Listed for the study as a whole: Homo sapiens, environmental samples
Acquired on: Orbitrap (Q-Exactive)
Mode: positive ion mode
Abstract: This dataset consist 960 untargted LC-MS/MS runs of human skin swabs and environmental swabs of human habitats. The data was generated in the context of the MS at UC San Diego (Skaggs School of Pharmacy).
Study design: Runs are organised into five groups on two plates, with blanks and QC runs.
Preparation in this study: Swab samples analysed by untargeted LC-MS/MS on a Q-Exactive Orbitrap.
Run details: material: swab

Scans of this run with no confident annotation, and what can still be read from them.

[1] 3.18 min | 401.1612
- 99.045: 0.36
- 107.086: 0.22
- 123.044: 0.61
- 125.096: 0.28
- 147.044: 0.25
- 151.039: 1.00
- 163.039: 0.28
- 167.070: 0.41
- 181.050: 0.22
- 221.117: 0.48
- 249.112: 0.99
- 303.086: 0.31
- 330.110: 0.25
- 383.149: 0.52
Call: Formula candidates: C22H25O7+ (93% of fragment height). Assuming C22H25O7+: fragments: 383.149 C22H23O6+, 303.086 C16H15O6+, 249.112 C14H17O4+, 221.117 C13H17O3+, 181.050 C9H9O4+, 167.070 C9H11O3+, 163.039 C9H7O3+, 151.039 C8H7O3+, 147.044 C9H7O2+, 125.096 C8H13O+, 123.044 C7H7O2+, 107.086 C8H11+, 99.045 C5H7O2+.

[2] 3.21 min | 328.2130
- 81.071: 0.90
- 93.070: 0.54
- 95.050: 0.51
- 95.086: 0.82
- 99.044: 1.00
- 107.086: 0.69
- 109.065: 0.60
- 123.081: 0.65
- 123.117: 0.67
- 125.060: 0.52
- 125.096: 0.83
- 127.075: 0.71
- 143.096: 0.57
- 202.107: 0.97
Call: Best ion formula, uncertain: C17H30NO5+. Another ion of the same compound would help confirm this.
Assigned peaks: m/z 202.107 C9H16NO4+ (loss of C8H14O) | m/z 127.075 C7H11O2+ | m/z 125.096 C8H13O+ | m/z 125.060 C7H9O2+ | m/z 123.117 C9H15+ | m/z 109.065 C7H9O+ | m/z 107.086 C8H11+ | m/z 99.044 C5H7O2+ | m/z 95.086 C7H11+ | m/z 95.050 C6H7O+ | m/z 93.070 C7H9+ | m/z 81.071 C6H9+

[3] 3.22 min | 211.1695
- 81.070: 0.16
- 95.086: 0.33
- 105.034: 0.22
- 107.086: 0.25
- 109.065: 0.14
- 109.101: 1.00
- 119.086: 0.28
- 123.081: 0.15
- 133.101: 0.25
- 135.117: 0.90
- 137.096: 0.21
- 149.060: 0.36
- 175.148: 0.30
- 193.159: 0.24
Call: Ion C13H23O2+, likely [M+H]+ of C13H22O2; structure open.
Assigned peaks: m/z 193.159 C13H21O+ (loss of H2O) | m/z 175.148 C13H19+ (loss of 2 H2O) | m/z 137.096 C9H13O+ (loss of C4H10O) | m/z 135.117 C10H15+ (loss of C3H8O2) | m/z 133.101 C10H13+ (loss of C3H10O2) | m/z 109.101 C8H13+ (loss of C5H10O2) | m/z 109.065 C7H9O+ (loss of C6H14O) | m/z 107.086 C8H11+ (loss of C5H12O2) | m/z 95.086 C7H11+ (loss of C6H12O2) | m/z 81.070 C6H9+ (loss of C7H14O2)
